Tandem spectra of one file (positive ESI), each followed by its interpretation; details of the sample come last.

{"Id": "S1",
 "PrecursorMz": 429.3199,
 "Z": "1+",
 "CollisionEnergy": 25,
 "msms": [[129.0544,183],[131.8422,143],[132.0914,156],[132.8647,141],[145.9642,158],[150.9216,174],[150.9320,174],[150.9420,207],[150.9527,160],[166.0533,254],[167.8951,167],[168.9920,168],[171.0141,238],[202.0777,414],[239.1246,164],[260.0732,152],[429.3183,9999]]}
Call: Best ion formula, uncertain: C22H46NaO6+. Another ion of the same compound would help confirm this. Eluted at 26.0 min.

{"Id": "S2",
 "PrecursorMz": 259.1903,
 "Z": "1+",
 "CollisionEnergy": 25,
 "msms": [[59.0660,1625],[71.0856,1819,"C5H11+ (loss of C9H16O4)"],[101.0596,7109,"C5H9O2+ (loss of C9H18O2)"],[111.0441,6552,"C6H7O2+ (loss of C8H20O2)"],[129.0547,9999,"C6H9O3+ (loss of C8H18O)"],[130.0575,1612],[147.0651,4797,"C6H11O4+ (loss of C8H16)"],[150.9364,2634],[150.9440,1732],[194.8619,1994],[202.0777,3798]]}
Call: [M+H]+ of C14H26O4; probably Mono(2-ethylhexyl) adipate, CCCCC(CC)COC(=O)CCCCC(=O)O or a near isomer. Likely class: Fatty Acyls. (p = 0.78). Eluted at 25.2 min.
Candidates for C14H26O4 [M+H]+, with the chance of each: Mono(2-ethylhexyl) adipate, CCCCC(CC)COC(=O)CCCCC(=O)O (19%); Diisobutyl adipate, CC(C)COC(=O)CCCCC(=O)OCC(C)C (4%); other (77%)

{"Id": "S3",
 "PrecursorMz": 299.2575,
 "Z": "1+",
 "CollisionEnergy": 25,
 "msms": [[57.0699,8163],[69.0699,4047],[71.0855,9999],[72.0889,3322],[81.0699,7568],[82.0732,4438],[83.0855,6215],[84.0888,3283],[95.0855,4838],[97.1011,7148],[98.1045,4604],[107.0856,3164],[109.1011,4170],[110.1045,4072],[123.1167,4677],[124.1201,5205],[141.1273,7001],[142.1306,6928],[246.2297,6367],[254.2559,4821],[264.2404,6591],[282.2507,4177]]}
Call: The ion is C18H35O3+. Much of the strong signal is not assigned to this ion. Eluted at 25.5 min.

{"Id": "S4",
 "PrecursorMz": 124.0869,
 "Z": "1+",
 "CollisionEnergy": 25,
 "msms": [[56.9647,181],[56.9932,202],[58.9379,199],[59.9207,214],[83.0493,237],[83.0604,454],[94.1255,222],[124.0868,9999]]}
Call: Best ion formula, uncertain: C6H10N3+. Eluted at 25.8 min.

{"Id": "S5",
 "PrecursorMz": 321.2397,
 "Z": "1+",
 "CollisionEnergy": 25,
 "msms": [[69.0700,544,"C5H9+"],[81.0700,462,"C6H9+"],[83.0856,474,"C6H11+"],[95.0857,561,"C7H11+"],[97.1014,382,"C7H13+"],[109.1014,546,"C8H13+"],[111.1169,478,"C8H15+"],[121.1008,267,"C9H13+"],[123.1168,344,"C9H15+ (loss of C9H19NaO3)"],[133.1012,307,"C10H13+ (loss of C8H21NaO3)"],[141.1272,290,"C9H17O+ (loss of C9H17NaO2)"],[147.1169,284,"C11H15+ (loss of C7H19NaO3)"],[150.9308,378],[150.9376,295],[161.1320,342,"C12H17+ (loss of C6H17NaO3)"],[202.0777,582],[245.2265,381,"C18H29+ (loss of H5NaO3)"],[263.2372,882,"C18H31O+ (loss of H3NaO2)"],[280.2635,882],[281.2477,796,"C18H33O2+ (loss of HNaO)"],[299.2578,245],[321.2399,9999,"C18H34NaO3+ (precursor)"]]}
Call: Likely formula C18H34O3 ([M+Na]+, ion C18H34NaO3+). Likely class: Fatty Acyls. Another ion of the same compound would help confirm this. (p = 0.78). Eluted at 25.5 min.

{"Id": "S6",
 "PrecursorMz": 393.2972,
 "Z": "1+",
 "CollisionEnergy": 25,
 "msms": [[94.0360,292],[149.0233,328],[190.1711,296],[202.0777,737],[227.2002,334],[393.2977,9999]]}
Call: Best ion formula, uncertain: C22H42NaO4+. Eluted at 25.2 min.

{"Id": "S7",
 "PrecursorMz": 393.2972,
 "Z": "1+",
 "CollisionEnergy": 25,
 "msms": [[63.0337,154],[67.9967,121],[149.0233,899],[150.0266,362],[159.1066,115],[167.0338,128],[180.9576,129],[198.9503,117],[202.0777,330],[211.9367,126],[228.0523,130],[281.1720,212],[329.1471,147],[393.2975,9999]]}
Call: Best ion formula, uncertain: C22H42NaO4+. Eluted at 25.8 min.

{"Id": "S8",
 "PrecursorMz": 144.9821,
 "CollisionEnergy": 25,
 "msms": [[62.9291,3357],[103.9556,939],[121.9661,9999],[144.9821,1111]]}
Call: Reads as inorganic or metal-containing ion. (p = 0.80). Eluted at 26.1 min.

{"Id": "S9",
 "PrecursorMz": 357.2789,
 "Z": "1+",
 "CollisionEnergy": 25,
 "msms": [[81.0700,669,"C6H9+"],[95.0857,834,"C7H11+"],[101.0598,726,"C5H9O2+"],[109.1012,964,"C8H13+"],[121.1012,964,"C9H13+"],[129.0545,1238],[133.1011,860,"C10H13+"],[135.1168,1075,"C10H15+"],[147.1167,1182,"C11H15+"],[149.1324,920,"C11H17+"],[161.1325,1561,"C12H17+ (loss of C12H20O2)"],[163.1483,837,"C12H19+ (loss of C12H18O2)"],[175.1479,809,"C13H19+ (loss of C11H18O2)"],[189.1634,856,"C14H21+ (loss of C10H16O2)"],[195.1381,924,"C12H19O2+ (loss of C12H18)"],[201.1638,1143,"C15H21+ (loss of C9H16O2)"],[202.0777,1321],[215.1793,863,"C16H23+ (loss of C8H14O2)"],[221.1539,996,"C14H21O2+ (loss of C10H16)"],[257.2265,1047,"C19H29+ (loss of C5H8O2)"],[275.2008,918,"C18H27O2+ (loss of C6H10)"],[357.2793,9999,"C24H37O2+ (precursor)"]]}
Call: Best ion formula, uncertain: C24H37O2+. (p = 0.80). Eluted at 25.7 min.

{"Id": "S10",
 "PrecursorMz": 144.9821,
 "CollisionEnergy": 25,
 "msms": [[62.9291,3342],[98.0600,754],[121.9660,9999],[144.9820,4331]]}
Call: Reads as inorganic or metal-containing ion. (p = 0.80). Eluted at 25.3 min.

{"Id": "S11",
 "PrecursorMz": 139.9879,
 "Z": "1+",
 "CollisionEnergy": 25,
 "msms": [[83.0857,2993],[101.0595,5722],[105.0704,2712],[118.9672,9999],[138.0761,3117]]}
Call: Reads as inorganic or metal-containing ion. A better scan would help confirm this. (p = 0.78). Eluted at 25.3 min.

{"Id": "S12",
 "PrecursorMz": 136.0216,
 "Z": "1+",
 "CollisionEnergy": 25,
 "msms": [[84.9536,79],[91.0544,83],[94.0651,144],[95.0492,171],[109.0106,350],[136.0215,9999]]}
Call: The ion is C7H6NS+. Eluted at 26.1 min.

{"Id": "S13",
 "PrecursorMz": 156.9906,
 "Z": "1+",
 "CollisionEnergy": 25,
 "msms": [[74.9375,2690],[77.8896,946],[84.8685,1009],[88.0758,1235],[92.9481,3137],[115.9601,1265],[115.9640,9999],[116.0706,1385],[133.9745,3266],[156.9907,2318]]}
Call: Reads as inorganic or metal-containing ion. (p = 0.80). Eluted at 26.1 min.

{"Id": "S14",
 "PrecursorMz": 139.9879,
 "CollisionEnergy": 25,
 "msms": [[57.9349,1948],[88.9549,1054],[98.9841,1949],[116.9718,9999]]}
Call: Reads as inorganic or metal-containing ion. (p = 0.80). Eluted at 25.8 min.

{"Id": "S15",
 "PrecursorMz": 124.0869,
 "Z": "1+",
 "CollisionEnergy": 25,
 "msms": [[82.0526,406],[83.0605,437,"C4H7N2+ (loss of C2H3N)"],[124.0868,9999,"C6H10N3+ (precursor)"]]}
Call: The ion is C6H10N3+. A better scan would help confirm this. (p = 0.98). Eluted at 25.7 min.

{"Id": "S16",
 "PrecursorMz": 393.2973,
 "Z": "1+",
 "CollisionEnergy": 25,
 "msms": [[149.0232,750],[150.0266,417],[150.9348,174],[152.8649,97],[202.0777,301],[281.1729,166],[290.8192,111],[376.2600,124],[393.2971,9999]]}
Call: The ion is C22H42NaO4+. Eluted at 26.1 min.

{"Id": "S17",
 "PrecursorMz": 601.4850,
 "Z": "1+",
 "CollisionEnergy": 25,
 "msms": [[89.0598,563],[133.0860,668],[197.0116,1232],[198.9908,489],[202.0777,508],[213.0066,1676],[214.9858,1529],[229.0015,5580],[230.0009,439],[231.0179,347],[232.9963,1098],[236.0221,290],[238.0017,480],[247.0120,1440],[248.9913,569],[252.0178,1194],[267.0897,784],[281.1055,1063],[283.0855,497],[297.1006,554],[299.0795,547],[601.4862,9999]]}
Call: Fragments with one fitting formula: 133.0860 C6H13O3+, 89.0598 C4H9O2+. Formula: undetermined. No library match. Eluted at 25.6 min.

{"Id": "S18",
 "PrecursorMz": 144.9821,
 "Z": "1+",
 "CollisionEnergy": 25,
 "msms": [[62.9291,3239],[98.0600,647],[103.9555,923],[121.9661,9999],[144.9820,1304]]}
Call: Reads as inorganic or metal-containing ion. (p = 0.80). Eluted at 25.7 min.

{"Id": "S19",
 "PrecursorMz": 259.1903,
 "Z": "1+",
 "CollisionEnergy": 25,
 "msms": [[57.0700,1261,"C4H9+"],[71.0856,2365,"C5H11+ (loss of C9H16O4)"],[92.8573,1041],[101.0596,9325,"C5H9O2+ (loss of C9H18O2)"],[111.0440,9423,"C6H7O2+ (loss of C8H20O2)"],[129.0546,9999,"C6H9O3+ (loss of C8H18O)"],[147.0650,6567,"C6H11O4+ (loss of C8H16)"],[202.0777,2539],[223.2567,946],[229.1357,1088],[248.9182,997]]}
Call: [M+H]+ of C14H26O4; probably Mono(2-ethylhexyl) adipate, CCCCC(CC)COC(=O)CCCCC(=O)O or a near isomer. Likely class: Fatty Acyls. (p = 0.81). Eluted at 26.0 min.
Candidates for C14H26O4 [M+H]+, with the chance of each: Mono(2-ethylhexyl) adipate, CCCCC(CC)COC(=O)CCCCC(=O)O (20%); Diisobutyl adipate, CC(C)COC(=O)CCCCC(=O)OCC(C)C (4%); other (76%)

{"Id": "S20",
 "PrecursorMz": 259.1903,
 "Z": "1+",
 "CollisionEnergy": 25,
 "msms": [[55.0543,1235,"C4H7+"],[57.0172,809],[57.0700,1784,"C4H9+"],[71.0855,1986,"C5H11+ (loss of C9H16O4)"],[101.0596,9984,"C5H9O2+ (loss of C9H18O2)"],[104.0418,875],[111.0440,7655,"C6H7O2+ (loss of C8H20O2)"],[115.1228,829],[129.0545,9999,"C6H9O3+ (loss of C8H18O)"],[147.0650,5825,"C6H11O4+ (loss of C8H16)"],[150.9186,695],[150.9284,769],[173.1465,784],[202.0777,2165]]}
Call: [M+H]+ of C14H26O4; probably Mono(2-ethylhexyl) adipate, CCCCC(CC)COC(=O)CCCCC(=O)O or a near isomer. Likely class: Fatty Acyls. (p = 0.82). Eluted at 25.6 min.
Candidates for C14H26O4 [M+H]+, with the chance of each: Mono(2-ethylhexyl) adipate, CCCCC(CC)COC(=O)CCCCC(=O)O (20%); Diisobutyl adipate, CC(C)COC(=O)CCCCC(=O)OCC(C)C (4%); other (76%)

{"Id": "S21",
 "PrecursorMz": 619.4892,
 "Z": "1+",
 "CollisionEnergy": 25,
 "msms": [[321.2399,9999,"C18H34NaO3+"],[322.2433,3784]]}
Call: Best ion formula, uncertain: C36H68NaO6+. (p = 0.82). Eluted at 25.5 min.

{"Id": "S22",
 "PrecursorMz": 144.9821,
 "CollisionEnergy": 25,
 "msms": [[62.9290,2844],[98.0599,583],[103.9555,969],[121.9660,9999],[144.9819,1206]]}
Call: Reads as inorganic or metal-containing ion. (p = 0.80). Eluted at 26.0 min.

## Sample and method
Species: Homo sapiens
MS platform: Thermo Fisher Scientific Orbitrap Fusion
Sample metadata: clinical group: maternal vitamin D deficient (25-D <20 ng/mL); extract: methanol; material: infant stool; vitamin d status: Low; chromatography: Reversed phase; Phenomenex Luna C18 (100 mm x 1 mm, 3-micron, 100 angstrom Pore)
Data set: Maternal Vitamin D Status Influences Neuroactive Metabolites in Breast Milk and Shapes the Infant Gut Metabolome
